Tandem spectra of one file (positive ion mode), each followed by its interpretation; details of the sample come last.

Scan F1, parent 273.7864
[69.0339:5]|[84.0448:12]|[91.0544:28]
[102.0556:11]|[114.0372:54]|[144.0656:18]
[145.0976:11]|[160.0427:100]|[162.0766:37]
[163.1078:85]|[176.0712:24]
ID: Unknown. RT = 3.2 min

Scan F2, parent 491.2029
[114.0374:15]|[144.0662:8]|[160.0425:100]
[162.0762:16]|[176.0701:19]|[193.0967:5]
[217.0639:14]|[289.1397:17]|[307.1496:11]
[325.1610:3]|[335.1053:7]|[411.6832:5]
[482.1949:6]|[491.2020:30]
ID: Candidate ion formulas, none certain: C25H35N2O4S2+ 0.59. The first would be C25H34N2O4S2 as [M+H]+. Under C25H35N2O4S2+: fragments: 335.1053 C16H19N2O4S+, 289.1397 C13H25N2OS2+, 193.0967 C10H13N2O2+, 176.0701 C10H10NO2+, 162.0762 C6H12NO4+, 160.0425 C6H10NO2S+, 114.0374 C5H8NS+. RT = 3.2 min

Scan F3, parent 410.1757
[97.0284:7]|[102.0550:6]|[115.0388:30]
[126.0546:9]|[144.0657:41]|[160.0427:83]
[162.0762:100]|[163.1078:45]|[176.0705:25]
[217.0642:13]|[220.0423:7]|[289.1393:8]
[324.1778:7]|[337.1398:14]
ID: Reads as magnesium adduct ion (MgC17H31O8Na+). (p = 0.53). RT = 3.4 min

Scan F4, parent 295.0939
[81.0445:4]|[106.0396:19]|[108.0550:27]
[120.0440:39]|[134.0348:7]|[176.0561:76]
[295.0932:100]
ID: Ion formula C14H11N6O2+; adduct and structure open. (p = 0.97). RT = 3.5 min.
Ranked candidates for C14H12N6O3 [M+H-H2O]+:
  Pteroic acid, Nc1nc(O)c2nc(CNc3ccc(C(=O)O)cc3)cnc2n1 0.30
  none of these 0.70
Assigned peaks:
  m/z 81.0445 C4H5N2+
  m/z 106.0396 C5H4N3+ (loss of C9H7N3O2)
  m/z 108.0550 C5H6N3+ (loss of C9H5N3O2)
  m/z 120.0440 C7H6NO+ (loss of C7H5N5O)
  m/z 134.0348 C6H4N3O+ (loss of C8H7N3O)
  m/z 176.0561 C7H6N5O+ (loss of C7H5NO)
  m/z 295.0932 precursor

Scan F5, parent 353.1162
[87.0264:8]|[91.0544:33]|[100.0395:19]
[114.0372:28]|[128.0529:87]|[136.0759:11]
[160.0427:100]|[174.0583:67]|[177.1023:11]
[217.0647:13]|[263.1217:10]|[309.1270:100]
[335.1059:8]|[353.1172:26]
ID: Likely Benzylpenicilloic acid, CC1(C)SC(C(NC(=O)Cc2ccccc2)C(=O)O)NC1C(=O)O (C16H20N2O5S, [M+H]+). (p = 0.70). RT = 3.7 min.
Ranked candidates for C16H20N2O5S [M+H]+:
  Benzylpenicilloic acid, CC1(C)SC(C(NC(=O)Cc2ccccc2)C(=O)O)NC1C(=O)O 0.70
  CC1(C)C(C(=O)O)N2C(=O)C(NC(=O)Cc3ccccc3)C2[SH]1O 0.07
  none of these 0.23
Assigned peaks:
  m/z 87.0264 C4H7S+
  m/z 91.0544 C7H7+ benzyl/tropylium
  m/z 100.0395 C4H6NO2+
  m/z 114.0372 C5H8NS+
  m/z 128.0529 C6H10NS+
  m/z 136.0759 C8H10NO+ from *NC(=O)Cc1ccccc1
  m/z 160.0427 C6H10NO2S+ from *C1NC(C(=O)O)C(C)(C)S1
  m/z 174.0583 C7H12NO2S+ (loss of C9H9NO3)
  m/z 177.1023 C10H13N2O+ (loss of C6H8O4S)
  m/z 263.1217 C14H19N2OS+ (loss of C2H2O4)
  m/z 309.1270 C15H21N2O3S+ (loss of CO2)
  m/z 335.1059 C16H19N2O4S+ (loss of H2O)
  m/z 353.1172 precursor

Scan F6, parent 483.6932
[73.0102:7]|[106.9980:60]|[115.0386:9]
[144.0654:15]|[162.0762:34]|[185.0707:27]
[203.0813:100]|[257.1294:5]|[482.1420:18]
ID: Small ions: 144.0654 C6H10NO3+, 115.0386 C5H7O3+. RT = 3.9 min

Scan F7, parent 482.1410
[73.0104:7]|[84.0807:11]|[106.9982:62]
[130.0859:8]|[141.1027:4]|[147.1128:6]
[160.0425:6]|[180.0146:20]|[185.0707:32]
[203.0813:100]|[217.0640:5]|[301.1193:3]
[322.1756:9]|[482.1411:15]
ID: Small ions: 147.1128 C6H15N2O2+, 130.0859 C6H12NO2+, 84.0807 C5H10N+. Candidate ion formulas, none certain: C21H28N3O6S2+ 0.29. RT = 4.3 min

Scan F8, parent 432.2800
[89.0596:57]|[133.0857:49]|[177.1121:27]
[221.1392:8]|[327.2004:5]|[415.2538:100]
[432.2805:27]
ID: Likely Nonaethylene glycol, OCCOCCOCCOCCOCCOCCOCCOCCOCCO (C18H38O10, [M+NH4]+). Likely class: Organooxygen compounds. (p = 0.86). RT = 4.3 min.
Ranked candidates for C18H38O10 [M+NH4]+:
  Nonaethylene glycol, OCCOCCOCCOCCOCCOCCOCCOCCOCCO 0.86
  none of these 0.14
Assigned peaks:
  m/z 89.0596 C4H9O2+ from *CCOCCO
  m/z 133.0857 C6H13O3+ from *CCOCCOCCO
  m/z 177.1121 C8H17O4+ from *CCOCCOCCOCCO
  m/z 327.2004 C14H31O8+ from *OCCOCCOCCOCCOCCOCCOCCO
  m/z 415.2538 C18H39O10+ (loss of NH3)
  m/z 432.2805 precursor

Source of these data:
Organism or sample type: Mus musculus
MS platform: impact II
Preparation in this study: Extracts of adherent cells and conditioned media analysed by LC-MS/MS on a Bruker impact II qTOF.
Dose: MOI 20
Strain: RAW264.7
Treatment: exposed to B. thailandensis
Material: conditioned medium
Time: 3 h post exposure
Study: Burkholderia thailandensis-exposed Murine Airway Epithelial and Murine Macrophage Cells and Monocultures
